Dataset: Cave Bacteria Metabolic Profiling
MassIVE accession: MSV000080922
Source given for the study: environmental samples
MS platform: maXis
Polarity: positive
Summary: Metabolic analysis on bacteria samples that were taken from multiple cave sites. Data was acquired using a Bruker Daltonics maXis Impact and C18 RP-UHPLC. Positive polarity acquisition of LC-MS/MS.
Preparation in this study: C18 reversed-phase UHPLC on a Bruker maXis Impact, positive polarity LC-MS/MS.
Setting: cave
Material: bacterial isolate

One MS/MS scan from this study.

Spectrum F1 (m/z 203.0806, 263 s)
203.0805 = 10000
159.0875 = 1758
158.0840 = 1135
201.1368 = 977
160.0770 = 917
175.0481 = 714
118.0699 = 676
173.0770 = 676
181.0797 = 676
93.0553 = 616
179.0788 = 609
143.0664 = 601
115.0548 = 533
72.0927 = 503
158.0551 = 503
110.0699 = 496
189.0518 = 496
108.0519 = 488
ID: Best ion formula, uncertain: C11H11N2O2+. A better scan would help confirm this.
